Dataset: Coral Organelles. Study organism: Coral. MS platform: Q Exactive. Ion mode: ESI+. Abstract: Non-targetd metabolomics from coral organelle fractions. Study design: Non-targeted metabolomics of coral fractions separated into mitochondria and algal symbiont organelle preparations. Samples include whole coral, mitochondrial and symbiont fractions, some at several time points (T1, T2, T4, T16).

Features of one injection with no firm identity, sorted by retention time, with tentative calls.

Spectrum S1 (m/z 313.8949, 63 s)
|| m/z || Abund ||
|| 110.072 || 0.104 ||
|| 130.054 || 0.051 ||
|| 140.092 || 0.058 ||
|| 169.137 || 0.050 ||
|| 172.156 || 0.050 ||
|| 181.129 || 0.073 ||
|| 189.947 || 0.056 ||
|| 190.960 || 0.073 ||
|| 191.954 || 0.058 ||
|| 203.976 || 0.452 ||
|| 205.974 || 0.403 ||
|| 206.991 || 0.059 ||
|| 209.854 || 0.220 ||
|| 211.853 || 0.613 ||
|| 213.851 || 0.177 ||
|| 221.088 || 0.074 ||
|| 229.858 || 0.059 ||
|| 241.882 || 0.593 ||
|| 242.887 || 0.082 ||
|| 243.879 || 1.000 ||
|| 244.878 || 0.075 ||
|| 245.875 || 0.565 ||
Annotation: Likely inorganic or metal-containing ion. (p = 0.80)

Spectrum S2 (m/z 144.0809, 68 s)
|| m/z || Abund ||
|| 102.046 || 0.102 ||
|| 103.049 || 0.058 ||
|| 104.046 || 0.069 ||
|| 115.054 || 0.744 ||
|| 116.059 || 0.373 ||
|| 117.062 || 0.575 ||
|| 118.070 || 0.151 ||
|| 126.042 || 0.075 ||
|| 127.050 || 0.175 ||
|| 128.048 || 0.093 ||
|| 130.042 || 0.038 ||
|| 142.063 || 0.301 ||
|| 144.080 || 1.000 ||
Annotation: Ion formula C10H10N+; adduct and structure open. This scan alone may not settle the call.

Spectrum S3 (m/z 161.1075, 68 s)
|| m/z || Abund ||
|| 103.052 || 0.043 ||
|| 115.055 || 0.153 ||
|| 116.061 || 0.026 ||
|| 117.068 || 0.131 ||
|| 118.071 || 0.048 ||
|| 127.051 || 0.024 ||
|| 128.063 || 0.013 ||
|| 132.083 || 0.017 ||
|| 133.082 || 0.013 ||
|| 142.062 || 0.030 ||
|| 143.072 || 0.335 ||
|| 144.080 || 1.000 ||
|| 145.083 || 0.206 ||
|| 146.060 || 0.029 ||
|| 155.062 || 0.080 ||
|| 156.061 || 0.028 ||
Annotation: Mass differences fit NH3 to 144.080. Assigned ions: 144.080 C10H10N+, 115.055 C9H7+. [M+H]+ of C10H12N2, probably Tryptamine, NCCc1c[nH]c2ccccc12. Class: Indoles and derivatives. (p = 0.83).
Structure candidates for C10H12N2 [M+H]+, most likely first: Tryptamine, NCCc1c[nH]c2ccccc12 83%; none of these 17%

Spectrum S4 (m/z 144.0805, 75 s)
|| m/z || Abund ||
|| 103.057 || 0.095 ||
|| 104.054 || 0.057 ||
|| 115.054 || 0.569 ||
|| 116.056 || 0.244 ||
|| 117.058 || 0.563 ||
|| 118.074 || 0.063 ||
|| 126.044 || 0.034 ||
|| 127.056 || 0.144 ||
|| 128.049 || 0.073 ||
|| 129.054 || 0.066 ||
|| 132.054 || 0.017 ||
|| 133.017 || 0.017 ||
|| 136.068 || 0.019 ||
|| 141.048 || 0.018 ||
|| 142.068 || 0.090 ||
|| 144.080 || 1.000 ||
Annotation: Tentative composition C10H10N+. This scan alone may not settle the call.

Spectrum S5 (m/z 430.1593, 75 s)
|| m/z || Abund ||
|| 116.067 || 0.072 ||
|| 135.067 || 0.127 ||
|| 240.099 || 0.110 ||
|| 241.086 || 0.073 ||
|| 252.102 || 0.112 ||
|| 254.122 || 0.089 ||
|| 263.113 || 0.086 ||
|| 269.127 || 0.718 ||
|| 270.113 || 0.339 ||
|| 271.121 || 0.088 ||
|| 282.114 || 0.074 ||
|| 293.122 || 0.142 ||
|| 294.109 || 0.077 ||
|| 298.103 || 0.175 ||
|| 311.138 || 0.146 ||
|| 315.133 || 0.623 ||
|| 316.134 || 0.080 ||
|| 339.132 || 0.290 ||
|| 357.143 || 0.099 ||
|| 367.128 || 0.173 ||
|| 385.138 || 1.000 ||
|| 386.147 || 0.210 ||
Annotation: Mass differences fit CH3NO to 385.138. C21H24N3O7+; most likely C21H23N3O7 as [M+H]+. No structure assigned.

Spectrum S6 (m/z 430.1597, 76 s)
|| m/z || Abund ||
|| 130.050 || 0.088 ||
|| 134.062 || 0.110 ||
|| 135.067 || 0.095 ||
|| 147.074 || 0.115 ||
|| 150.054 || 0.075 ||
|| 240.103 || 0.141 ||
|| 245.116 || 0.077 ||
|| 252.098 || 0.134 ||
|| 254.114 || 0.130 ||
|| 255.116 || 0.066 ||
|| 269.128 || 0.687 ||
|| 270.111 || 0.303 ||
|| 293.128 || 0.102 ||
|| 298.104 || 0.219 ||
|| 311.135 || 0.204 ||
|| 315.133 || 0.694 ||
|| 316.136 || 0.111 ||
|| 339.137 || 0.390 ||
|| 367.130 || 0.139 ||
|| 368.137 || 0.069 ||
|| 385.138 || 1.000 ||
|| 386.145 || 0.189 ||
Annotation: Mass differences fit CH3NO to 385.138. Fragments: 315.133 C17H19N2O4+, 298.104 C12H16N3O6+, 269.128 C16H17N2O2+. C21H24N3O7+; most likely C21H23N3O7 as [M+H]+. No structure assigned. Class: Carboxylic acids and derivatives. (p = 0.85).
Structure candidates for C21H23N3O7 [M+H]+, most likely first: NC1Cc2ccc(O)c(c2)Oc2ccc(cc2)CC(C(=O)O)NC(=O)C(CO)NC1=O 48%; NC1Cc2cc(ccc2O)-c2ccc(O)c(c2)CC(C(=O)O)NC(=O)C(CO)NC1=O 9%; none of these 43%

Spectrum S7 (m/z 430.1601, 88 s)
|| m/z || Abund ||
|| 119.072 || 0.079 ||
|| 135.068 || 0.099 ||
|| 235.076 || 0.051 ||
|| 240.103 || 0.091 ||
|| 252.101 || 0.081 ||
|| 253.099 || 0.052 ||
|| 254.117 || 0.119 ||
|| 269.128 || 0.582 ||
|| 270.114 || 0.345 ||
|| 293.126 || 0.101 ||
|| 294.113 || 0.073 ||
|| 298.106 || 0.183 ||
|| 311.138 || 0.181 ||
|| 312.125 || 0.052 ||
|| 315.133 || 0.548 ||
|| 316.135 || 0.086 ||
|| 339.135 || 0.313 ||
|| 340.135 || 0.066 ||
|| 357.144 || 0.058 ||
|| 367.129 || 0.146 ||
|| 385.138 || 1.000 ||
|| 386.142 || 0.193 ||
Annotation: Mass differences fit CH3NO to 385.138. Peaks explained: 385.138 C20H21N2O6+, 367.129 C20H19N2O5+, 357.144 C19H21N2O5+, 339.135 C19H19N2O4+, 294.113 C18H16NO3+, 269.128 C16H17N2O2+. C21H24N3O7+; most likely C21H23N3O7 as [M+H]+. No structure assigned. Class: Carboxylic acids and derivatives. (p = 0.86).
Structure candidates for C21H23N3O7 [M+H]+, most likely first: NC1Cc2ccc(O)c(c2)Oc2ccc(cc2)CC(C(=O)O)NC(=O)C(CO)NC1=O 48%; NC1Cc2cc(ccc2O)-c2ccc(O)c(c2)CC(C(=O)O)NC(=O)C(CO)NC1=O 9%; none of these 43%

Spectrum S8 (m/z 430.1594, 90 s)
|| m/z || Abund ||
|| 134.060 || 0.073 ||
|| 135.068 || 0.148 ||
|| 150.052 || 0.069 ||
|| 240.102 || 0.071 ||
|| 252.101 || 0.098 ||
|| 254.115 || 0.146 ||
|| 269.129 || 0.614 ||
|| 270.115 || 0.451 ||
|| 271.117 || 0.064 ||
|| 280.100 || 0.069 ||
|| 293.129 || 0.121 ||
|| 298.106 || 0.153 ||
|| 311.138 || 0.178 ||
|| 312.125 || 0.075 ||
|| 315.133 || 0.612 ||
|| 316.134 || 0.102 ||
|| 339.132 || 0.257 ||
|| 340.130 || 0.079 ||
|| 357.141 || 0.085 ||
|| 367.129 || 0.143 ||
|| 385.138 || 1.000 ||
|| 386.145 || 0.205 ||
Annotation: Mass differences fit CH3NO to 385.138. C21H24N3O7+; most likely C21H23N3O7 as [M+H]+. No structure assigned. Class: Carboxylic acids and derivatives. (p = 0.86).
Structure candidates for C21H23N3O7 [M+H]+, most likely first: NC1Cc2ccc(O)c(c2)Oc2ccc(cc2)CC(C(=O)O)NC(=O)C(CO)NC1=O 48%; NC1Cc2cc(ccc2O)-c2ccc(O)c(c2)CC(C(=O)O)NC(=O)C(CO)NC1=O 9%; none of these 43%

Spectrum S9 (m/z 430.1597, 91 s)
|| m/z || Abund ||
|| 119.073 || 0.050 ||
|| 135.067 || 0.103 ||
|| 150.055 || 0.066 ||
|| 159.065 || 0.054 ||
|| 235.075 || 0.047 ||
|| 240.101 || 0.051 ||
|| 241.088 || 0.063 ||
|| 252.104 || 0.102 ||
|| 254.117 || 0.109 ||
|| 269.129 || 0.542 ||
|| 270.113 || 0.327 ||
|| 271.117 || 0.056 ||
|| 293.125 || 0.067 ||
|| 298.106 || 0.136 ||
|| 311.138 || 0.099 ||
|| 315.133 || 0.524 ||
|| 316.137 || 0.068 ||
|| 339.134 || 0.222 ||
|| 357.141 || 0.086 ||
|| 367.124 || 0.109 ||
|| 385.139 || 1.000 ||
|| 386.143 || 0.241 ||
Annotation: Mass differences fit CH3NO to 385.139. C21H24N3O7+; most likely C21H23N3O7 as [M+H]+. No structure assigned. Class: Carboxylic acids and derivatives. (p = 0.86).
Structure candidates for C21H23N3O7 [M+H]+, most likely first: NC1Cc2ccc(O)c(c2)Oc2ccc(cc2)CC(C(=O)O)NC(=O)C(CO)NC1=O 48%; NC1Cc2cc(ccc2O)-c2ccc(O)c(c2)CC(C(=O)O)NC(=O)C(CO)NC1=O 9%; none of these 43%

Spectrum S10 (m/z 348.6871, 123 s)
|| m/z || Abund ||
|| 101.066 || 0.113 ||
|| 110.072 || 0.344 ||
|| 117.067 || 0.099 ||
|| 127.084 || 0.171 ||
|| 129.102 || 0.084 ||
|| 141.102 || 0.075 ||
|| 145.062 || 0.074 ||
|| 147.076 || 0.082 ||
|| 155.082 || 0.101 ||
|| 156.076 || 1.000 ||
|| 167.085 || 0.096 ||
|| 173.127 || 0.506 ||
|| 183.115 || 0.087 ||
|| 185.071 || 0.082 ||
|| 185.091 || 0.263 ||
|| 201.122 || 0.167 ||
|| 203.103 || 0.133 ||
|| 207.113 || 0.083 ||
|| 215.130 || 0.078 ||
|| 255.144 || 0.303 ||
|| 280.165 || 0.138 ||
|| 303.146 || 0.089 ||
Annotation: Fragments with one fitting formula: 147.076 C5H11N2O3+, 110.072 C5H8N3+. Possible markers: 110.072 (histidine immonium). Formula: undetermined. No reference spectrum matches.

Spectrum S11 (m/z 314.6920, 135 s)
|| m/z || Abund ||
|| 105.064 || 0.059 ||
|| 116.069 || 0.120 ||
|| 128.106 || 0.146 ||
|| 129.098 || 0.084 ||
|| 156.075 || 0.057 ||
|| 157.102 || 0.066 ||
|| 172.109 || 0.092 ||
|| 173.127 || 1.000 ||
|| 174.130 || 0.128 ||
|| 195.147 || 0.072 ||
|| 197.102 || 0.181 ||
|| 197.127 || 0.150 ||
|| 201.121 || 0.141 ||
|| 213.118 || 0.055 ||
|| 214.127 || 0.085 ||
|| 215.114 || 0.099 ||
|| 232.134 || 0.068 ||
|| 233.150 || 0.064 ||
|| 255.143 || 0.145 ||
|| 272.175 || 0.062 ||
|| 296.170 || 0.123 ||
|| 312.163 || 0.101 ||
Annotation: Formula: undetermined. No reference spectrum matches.

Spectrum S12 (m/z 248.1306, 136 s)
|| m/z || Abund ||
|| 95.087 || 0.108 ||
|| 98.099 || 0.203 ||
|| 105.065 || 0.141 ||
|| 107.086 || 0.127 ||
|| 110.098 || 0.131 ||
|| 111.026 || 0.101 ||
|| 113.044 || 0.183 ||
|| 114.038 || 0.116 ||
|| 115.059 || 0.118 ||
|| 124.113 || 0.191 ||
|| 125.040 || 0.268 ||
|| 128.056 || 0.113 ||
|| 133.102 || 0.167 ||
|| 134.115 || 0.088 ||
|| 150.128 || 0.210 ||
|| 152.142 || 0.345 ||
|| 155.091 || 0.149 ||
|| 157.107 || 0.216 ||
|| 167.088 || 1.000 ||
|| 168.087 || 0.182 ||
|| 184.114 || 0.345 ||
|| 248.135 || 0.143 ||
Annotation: Mass differences fit CH2O2 + H2O to 184.114. Fragments with one fitting formula: 150.128 C10H16N+, 107.086 C8H11+, 105.065 C3H9N2O2+. Formula: undetermined. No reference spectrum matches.

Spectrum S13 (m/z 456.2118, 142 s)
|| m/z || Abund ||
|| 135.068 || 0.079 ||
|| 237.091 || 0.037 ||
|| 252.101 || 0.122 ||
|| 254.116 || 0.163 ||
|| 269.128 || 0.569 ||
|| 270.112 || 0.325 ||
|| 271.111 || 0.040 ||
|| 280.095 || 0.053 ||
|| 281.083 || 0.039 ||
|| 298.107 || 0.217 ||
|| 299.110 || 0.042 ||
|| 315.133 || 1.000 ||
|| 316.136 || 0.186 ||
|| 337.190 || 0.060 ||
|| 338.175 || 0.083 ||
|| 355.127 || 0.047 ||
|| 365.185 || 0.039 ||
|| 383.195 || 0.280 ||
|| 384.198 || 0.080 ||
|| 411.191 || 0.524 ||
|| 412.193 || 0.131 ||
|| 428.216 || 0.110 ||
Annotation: Mass differences fit CO to 428.216, CH3NO to 411.191. Ion formula C24H30N3O6+; adduct and structure open.

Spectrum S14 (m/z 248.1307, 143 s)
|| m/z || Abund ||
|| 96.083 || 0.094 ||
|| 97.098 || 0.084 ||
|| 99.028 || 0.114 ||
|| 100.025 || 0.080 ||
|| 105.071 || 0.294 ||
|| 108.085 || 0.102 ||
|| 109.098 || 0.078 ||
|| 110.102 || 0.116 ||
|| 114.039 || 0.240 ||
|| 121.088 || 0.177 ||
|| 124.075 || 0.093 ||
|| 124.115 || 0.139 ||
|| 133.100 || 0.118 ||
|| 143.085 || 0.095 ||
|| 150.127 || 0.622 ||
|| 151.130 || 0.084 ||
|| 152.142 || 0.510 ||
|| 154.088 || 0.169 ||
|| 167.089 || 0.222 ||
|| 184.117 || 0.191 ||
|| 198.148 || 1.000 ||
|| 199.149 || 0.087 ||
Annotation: Tentative composition C11H22NO3S+. The call may need more than this one scan.

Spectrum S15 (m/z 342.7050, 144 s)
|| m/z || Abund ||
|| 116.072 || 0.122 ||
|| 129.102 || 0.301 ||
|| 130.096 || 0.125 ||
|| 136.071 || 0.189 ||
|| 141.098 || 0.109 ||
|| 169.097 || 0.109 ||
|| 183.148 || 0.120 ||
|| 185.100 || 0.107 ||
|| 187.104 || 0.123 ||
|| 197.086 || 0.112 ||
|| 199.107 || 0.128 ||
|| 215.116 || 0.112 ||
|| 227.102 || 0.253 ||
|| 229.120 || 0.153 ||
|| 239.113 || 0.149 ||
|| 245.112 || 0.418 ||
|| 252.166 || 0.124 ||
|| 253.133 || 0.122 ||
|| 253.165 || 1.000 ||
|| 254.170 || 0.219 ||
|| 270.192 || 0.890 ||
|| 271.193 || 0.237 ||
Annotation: Fragments with one fitting formula: 129.102 C6H13N2O+. Formula: undetermined. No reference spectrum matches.

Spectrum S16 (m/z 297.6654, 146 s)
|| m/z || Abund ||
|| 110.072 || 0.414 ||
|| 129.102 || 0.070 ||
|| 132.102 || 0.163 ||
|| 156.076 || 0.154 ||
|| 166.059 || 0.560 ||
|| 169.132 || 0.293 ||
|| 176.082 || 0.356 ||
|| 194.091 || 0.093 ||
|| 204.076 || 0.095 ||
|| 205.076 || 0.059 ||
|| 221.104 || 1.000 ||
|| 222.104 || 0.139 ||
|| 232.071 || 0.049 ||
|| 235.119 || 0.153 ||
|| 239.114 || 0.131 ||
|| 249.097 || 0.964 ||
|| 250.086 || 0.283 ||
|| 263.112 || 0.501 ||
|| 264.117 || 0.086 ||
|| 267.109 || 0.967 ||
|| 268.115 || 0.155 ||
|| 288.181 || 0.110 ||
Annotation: Formula: undetermined. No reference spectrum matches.

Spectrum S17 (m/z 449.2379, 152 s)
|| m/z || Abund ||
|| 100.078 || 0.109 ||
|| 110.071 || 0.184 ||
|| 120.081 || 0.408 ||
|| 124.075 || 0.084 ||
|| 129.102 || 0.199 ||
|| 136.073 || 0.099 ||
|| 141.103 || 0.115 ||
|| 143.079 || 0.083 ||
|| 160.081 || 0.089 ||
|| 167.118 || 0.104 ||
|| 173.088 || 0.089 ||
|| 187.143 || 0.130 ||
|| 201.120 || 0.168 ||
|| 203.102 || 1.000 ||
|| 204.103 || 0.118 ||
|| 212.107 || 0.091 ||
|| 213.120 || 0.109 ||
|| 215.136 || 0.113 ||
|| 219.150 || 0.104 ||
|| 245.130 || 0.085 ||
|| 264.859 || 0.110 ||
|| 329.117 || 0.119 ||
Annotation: Fragments with one fitting formula: 167.118 C9H15N2O+, 141.103 C7H13N2O+, 129.102 C6H13N2O+, 120.081 C8H10N+, 110.071 C5H8N3+. Possible markers: 120.081 (phenylalanine immonium), 110.071 (histidine immonium). Formula: undetermined. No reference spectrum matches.

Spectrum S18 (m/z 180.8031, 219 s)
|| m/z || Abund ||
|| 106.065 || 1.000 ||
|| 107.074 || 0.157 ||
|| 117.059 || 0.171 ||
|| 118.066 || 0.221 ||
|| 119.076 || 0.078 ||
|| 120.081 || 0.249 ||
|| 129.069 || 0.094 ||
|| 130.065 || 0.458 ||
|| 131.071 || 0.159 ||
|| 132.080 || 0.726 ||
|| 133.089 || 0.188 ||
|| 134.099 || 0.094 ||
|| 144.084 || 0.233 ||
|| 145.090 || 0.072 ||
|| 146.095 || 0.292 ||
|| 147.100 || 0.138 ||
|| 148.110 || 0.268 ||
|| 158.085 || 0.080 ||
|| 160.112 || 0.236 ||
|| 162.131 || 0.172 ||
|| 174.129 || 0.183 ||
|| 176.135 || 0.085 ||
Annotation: Formula: undetermined. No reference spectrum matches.

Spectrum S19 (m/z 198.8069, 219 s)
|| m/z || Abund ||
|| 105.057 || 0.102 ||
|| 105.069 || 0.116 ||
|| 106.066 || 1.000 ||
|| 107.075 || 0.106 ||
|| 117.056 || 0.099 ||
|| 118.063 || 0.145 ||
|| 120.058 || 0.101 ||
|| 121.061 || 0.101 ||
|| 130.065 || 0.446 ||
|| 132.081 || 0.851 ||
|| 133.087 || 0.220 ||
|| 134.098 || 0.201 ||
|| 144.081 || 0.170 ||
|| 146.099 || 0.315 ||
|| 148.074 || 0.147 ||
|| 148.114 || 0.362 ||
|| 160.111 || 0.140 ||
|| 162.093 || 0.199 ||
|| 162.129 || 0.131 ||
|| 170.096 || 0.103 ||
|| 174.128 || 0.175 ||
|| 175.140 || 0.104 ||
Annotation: Formula: undetermined. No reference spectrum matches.

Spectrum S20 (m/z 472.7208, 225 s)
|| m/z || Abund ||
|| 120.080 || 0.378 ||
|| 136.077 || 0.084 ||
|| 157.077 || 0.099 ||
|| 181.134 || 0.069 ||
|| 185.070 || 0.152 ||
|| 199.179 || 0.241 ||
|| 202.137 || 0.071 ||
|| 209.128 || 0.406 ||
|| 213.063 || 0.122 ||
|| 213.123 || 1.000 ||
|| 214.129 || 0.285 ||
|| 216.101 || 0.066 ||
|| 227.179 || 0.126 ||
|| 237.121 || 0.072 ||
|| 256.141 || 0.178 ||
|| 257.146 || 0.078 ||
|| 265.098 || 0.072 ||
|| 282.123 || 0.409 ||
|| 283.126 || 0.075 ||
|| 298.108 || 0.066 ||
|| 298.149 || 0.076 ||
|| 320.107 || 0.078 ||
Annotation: Fragments with one fitting formula: 120.080 C8H10N+. Possible markers: 120.080 (phenylalanine immonium). Formula: undetermined. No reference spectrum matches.

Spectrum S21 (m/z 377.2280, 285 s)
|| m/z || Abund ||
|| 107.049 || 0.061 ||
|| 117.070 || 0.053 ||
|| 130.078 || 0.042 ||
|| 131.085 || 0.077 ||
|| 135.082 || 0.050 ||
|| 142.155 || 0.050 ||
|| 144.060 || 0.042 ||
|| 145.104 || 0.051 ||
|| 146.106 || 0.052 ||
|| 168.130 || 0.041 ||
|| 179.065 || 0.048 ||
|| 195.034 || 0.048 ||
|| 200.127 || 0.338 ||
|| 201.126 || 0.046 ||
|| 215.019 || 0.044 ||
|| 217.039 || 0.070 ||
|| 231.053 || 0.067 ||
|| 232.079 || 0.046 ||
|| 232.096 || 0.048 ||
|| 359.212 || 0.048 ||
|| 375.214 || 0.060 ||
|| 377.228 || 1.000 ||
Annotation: Fragments with one fitting formula: 117.070 C9H9+, 107.049 C7H7O+. Formula: undetermined. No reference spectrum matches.

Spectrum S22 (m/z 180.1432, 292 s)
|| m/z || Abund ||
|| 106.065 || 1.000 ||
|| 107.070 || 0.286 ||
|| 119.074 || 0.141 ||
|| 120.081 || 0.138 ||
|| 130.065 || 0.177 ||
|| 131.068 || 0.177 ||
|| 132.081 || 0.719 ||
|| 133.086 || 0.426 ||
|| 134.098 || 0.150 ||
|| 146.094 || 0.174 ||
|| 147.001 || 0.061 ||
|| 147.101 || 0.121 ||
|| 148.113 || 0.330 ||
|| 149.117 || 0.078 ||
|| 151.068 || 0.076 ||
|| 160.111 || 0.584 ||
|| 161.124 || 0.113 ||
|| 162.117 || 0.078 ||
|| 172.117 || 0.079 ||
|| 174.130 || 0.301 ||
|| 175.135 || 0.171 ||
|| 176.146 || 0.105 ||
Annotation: Formula: undetermined. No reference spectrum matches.
